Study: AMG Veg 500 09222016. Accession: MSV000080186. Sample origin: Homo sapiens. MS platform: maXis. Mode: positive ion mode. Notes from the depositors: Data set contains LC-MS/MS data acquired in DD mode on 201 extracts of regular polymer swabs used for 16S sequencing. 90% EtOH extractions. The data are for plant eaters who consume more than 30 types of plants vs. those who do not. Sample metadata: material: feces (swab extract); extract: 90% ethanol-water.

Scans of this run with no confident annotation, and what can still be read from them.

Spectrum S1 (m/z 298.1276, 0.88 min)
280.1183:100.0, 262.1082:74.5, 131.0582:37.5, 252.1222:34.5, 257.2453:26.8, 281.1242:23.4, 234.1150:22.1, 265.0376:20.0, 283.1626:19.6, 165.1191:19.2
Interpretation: Precursor loses CH2O2 to 252.1222. No confident formula. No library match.

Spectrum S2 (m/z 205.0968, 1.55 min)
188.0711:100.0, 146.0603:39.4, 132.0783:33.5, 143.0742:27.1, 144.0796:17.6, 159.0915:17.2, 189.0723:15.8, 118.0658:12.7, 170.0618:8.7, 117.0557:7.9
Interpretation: Tentative composition C11H13N2O2+. This spectrum alone may not be enough to confirm it.

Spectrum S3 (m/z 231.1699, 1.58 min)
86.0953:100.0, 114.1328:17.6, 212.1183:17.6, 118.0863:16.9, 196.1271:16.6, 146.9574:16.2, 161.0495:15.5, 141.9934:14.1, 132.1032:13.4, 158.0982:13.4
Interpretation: Ion C11H23N2O3+, likely [M+H]+ of C11H22N2O3; structure open. This scan alone may not settle the call. (p = 0.92).
Peak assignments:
  m/z 118.0863 C5H12NO2+ loss of C6H11NO
  m/z 86.0953 C5H12N+ loss of C6H11NO3
Ranked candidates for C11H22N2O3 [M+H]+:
  CCCCNCC(=O)NC(C(=O)O)C(C)C (30%)
  Leucylvaline, CC(C)CC(N)C(=O)NC(C(=O)O)C(C)C (11%)
  H-Ile-Val-OH, CCC(C)C(N)C(=O)NC(C(=O)O)C(C)C (6%)
  Valylleucine, CC(C)CC(NC(=O)C(N)C(C)C)C(=O)O (4%)
  other (49%)

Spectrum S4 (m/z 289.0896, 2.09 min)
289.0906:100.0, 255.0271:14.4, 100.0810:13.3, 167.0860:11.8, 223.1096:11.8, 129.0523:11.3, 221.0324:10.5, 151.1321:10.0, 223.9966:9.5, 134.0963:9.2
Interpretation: No confident formula. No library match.

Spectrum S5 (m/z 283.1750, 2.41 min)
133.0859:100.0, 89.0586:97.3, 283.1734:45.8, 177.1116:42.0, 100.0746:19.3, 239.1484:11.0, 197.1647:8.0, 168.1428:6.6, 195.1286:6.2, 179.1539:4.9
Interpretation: Tentatively Hexaethylene glycol, OCCOCCOCCOCCOCCOCCO (C12H26O7, [M+H]+). This scan alone may not settle the call. (p = 0.52).
Peak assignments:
  m/z 283.1734 C12H27O7+ precursor
  m/z 239.1484 C10H23O6+ loss of C2H4O
  m/z 177.1116 C8H17O4+ loss of C4H10O3
  m/z 133.0859 C6H13O3+ loss of C6H14O4
  m/z 89.0586 C4H9O2+ loss of C8H18O5
Ranked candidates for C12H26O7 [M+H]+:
  Hexaethylene glycol, OCCOCCOCCOCCOCCOCCO (52%)
  other (48%)

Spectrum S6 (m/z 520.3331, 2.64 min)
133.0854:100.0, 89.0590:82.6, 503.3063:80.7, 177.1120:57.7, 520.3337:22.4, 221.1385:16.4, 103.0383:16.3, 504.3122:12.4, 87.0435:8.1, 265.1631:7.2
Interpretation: [M+NH4]+ of C22H46O12, probably undecaethylene glycol, OCCOCCOCCOCCOCCOCCOCCOCCOCCOCCOCCO. Likely class: Organooxygen compounds. (p = 0.85).
Peak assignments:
  m/z 520.3337 C22H50NO12+ precursor
  m/z 265.1631 C12H25O6+ from *CCOCCOCCOCCOCCOCCO
  m/z 221.1385 C10H21O5+ from *CCOCCOCCOCCOCCO
  m/z 177.1120 C8H17O4+ from *CCOCCOCCOCCO
  m/z 133.0854 C6H13O3+ from *CCOCCOCCO
  m/z 103.0383 C4H7O3+
  m/z 89.0590 C4H9O2+ from *CCOCCO
  m/z 87.0435 C4H7O2+
Ranked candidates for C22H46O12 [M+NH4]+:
  undecaethylene glycol, OCCOCCOCCOCCOCCOCCOCCOCCOCCOCCOCCO (85%)
  other (15%)

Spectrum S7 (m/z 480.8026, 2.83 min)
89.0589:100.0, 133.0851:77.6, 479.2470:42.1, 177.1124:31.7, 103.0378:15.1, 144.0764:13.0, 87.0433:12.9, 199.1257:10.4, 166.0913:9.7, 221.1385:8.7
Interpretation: Low-mass fragments fit 144.0764 C5H10N3O2+, 133.0851 C6H13O3+, 89.0589 C4H9O2+, 87.0433 C4H7O2+. Possible markers: 133.0851 (polyethylene glycol unit), 89.0589 (polyethylene glycol unit). No confident formula. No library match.

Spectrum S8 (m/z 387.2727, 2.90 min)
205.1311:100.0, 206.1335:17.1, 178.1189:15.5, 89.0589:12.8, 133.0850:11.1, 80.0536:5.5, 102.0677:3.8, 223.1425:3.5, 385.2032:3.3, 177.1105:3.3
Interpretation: The ion is C20H36N4NaO2+. This scan alone may not settle the call. (p = 0.96).
Peak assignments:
  m/z 205.1311 C10H18N2NaO+ loss of C10H18N2O
  m/z 178.1189 C9H17NNaO+

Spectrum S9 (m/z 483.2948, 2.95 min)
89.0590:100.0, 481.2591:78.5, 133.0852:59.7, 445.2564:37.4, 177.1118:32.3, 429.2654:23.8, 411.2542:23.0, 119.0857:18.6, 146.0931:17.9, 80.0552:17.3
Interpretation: Low-mass fragments fit 133.0852 C6H13O3+, 89.0590 C4H9O2+. Possible markers: 133.0852 (polyethylene glycol unit), 89.0590 (polyethylene glycol unit). No confident formula. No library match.

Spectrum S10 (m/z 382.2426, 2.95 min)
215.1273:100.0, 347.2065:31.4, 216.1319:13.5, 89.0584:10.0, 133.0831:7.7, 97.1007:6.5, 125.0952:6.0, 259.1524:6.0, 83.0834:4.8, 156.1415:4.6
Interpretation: Ion C17H36NO8+, likely [M+NH4]+ of C17H32O8; structure open. Some main peaks are unassigned, so the spectrum may be mixed.

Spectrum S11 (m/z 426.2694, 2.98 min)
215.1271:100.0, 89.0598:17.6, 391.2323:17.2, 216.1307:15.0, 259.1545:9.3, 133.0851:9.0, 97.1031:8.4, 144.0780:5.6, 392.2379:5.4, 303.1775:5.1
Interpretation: Ion C19H40NO9+, likely [M+NH4]+ of C19H36O9; structure open. (p = 0.85).
Peak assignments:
  m/z 391.2323 C19H35O8+ loss of H2O + NH3
  m/z 215.1271 C11H19O4+
  m/z 133.0851 C6H13O3+
  m/z 89.0598 C4H9O2+
Ranked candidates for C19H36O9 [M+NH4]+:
  O=C(O)CCCCCCCC(=O)OCCOCCOCCOCCOCCO (in silico) (16%)
  other (84%)

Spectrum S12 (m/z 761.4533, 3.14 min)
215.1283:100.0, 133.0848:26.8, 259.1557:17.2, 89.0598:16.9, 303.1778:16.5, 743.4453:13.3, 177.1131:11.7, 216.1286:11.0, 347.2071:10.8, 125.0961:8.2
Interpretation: Low-mass fragments fit 89.0598 C4H9O2+. Possible markers: 89.0598 (polyethylene glycol unit). No confident formula. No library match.

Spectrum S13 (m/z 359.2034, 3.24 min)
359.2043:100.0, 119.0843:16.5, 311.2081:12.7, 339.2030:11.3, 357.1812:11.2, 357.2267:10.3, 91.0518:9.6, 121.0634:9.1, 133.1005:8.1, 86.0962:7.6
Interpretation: Tentative composition C14H27N6O5+. This spectrum alone may not be enough to confirm it.

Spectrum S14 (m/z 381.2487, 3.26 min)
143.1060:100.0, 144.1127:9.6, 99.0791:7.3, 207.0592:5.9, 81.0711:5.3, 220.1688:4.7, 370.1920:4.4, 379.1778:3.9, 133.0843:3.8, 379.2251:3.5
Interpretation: Low-mass fragments fit 144.1127 C6H14N3O+, 143.1060 C8H15O2+. No confident formula. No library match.

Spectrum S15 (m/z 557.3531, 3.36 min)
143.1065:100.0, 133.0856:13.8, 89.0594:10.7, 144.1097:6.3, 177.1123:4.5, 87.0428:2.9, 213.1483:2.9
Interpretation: [M+H]+ of C26H52O12, probably CCCCCC(=O)OCCOCCOCCOCCOCCOCCOCCOCCOCCOCCO. (p = 0.75).
Peak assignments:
  m/z 177.1123 C8H17O4+ from *CCOCCOCCOCCO
  m/z 143.1065 C8H15O2+ from *CCOC(=O)CCCCC
  m/z 133.0856 C6H13O3+ from *CCOCCOCCO
  m/z 89.0594 C4H9O2+ from *CCOCCO
Ranked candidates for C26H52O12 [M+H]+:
  CCCCCC(=O)OCCOCCOCCOCCOCCOCCOCCOCCOCCOCCO (75%)
  other (25%)

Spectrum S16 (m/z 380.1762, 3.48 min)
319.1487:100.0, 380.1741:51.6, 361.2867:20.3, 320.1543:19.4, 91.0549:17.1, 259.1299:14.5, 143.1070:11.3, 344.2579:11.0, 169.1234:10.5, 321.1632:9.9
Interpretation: The ion is C18H28NaO7+. What was isolated is the M+1 isotope of that ion.

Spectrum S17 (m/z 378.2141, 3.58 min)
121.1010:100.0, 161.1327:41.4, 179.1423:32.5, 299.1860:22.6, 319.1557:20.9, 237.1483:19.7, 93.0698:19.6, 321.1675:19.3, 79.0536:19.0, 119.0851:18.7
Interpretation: Low-mass fragments fit 121.1010 C9H13+, 119.0851 C9H11+, 93.0698 C7H9+, 79.0536 C6H7+. No confident formula. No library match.

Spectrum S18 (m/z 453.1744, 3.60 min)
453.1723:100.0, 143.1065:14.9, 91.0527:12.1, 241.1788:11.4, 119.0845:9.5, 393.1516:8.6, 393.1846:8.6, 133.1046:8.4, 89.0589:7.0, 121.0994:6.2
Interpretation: Precursor loses C2H4O2 to 393.1516. Low-mass fragments fit 143.1065 C8H15O2+, 89.0589 C4H9O2+. Possible markers: 89.0589 (polyethylene glycol unit). No confident formula. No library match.

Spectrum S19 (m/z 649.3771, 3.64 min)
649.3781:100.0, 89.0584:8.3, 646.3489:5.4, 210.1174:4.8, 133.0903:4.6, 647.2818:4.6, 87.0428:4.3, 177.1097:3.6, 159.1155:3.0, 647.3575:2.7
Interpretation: No confident formula. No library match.

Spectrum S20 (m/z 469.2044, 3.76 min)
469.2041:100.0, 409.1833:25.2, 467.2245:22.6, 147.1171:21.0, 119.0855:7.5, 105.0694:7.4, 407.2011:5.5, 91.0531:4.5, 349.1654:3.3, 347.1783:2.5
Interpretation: [M+Na]+ of C21H34O10; a weak lead is CC(=CCC(COC1OC(CO)C(O)C(O)C1O)C(C)C(=O)O)CC1CC(C)C(=O)O1 or something close to it. This ion alone may not settle the call. (p = 0.56).
Peak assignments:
  m/z 469.2041 C21H34NaO10+ precursor
  m/z 409.1833 C21H29O8+ loss of H5NaO2
  m/z 147.1171 C11H15+
  m/z 119.0855 C9H11+
  m/z 105.0694 C8H9+
  m/z 91.0531 C7H7+

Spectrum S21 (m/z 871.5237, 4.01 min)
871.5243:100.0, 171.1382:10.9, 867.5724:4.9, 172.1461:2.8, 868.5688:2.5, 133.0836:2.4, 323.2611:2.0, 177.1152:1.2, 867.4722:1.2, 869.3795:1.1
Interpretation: No confident formula. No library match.

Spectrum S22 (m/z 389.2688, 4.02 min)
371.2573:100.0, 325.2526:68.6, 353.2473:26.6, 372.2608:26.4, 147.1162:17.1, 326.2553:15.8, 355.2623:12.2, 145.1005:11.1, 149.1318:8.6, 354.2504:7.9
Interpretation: [M+H]+ of C24H36O4; a weak lead is 3,12-Diketocholanic acid, CC(CCC(=O)O)C1CCC2C3CCC4CC(=O)CCC4(C)C3CC(=O)C12C or something close to it.

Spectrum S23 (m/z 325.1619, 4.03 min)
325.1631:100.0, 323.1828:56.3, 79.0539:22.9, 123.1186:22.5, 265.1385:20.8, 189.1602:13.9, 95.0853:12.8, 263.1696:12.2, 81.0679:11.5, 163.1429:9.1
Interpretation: Low-mass fragments fit 95.0853 C7H11+, 79.0539 C6H7+. No confident formula. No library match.

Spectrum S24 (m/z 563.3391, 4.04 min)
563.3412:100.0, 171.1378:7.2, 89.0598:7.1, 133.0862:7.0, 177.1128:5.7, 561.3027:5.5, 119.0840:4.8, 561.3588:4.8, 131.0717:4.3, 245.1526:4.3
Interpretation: No confident formula. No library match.

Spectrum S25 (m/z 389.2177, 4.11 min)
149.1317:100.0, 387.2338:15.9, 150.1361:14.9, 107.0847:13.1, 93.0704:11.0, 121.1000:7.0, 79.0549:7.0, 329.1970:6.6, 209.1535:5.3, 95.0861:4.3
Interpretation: Ion C19H33O8+, likely [M+H]+ of C19H32O8; structure open. This ion alone may not settle the call. (p = 0.80).
Peak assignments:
  m/z 209.1535 C13H21O2+ loss of C6H12O6
  m/z 149.1317 C11H17+
  m/z 121.1000 C9H13+
  m/z 107.0847 C8H11+
  m/z 95.0861 C7H11+
  m/z 93.0704 C7H9+
  m/z 79.0549 C6H7+

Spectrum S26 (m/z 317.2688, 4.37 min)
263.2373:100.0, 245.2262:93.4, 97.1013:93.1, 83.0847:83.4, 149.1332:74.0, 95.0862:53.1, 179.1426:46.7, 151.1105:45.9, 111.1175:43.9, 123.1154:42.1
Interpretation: Ion C18H37O4+, likely [M+H]+ of C18H36O4; structure open.

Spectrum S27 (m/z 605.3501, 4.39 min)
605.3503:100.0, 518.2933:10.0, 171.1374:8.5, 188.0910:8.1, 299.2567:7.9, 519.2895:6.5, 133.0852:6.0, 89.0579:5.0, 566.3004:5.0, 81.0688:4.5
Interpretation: Low-mass fragments fit 171.1374 C10H19O2+, 133.0852 C6H13O3+. Possible markers: 133.0852 (polyethylene glycol unit). No confident formula. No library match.

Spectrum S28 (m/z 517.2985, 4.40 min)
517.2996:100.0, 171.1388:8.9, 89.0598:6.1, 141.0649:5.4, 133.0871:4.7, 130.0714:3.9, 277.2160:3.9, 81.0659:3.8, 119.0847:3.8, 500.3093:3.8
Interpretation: Low-mass fragments fit 141.0649 C6H9N2O2+, 119.0847 C9H11+. No confident formula. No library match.

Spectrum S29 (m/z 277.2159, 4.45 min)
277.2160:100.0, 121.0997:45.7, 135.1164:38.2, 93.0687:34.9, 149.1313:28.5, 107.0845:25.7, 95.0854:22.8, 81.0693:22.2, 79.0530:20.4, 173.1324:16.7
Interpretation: The ion is C18H29O2+.

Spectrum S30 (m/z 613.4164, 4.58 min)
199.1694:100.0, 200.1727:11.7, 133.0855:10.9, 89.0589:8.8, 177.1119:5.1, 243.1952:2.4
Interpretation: Tentative composition C30H61O12+. Likely class: Fatty Acyls. (p = 0.83).
Peak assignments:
  m/z 199.1694 C12H23O2+
  m/z 177.1119 C8H17O4+
  m/z 133.0855 C6H13O3+
  m/z 89.0589 C4H9O2+
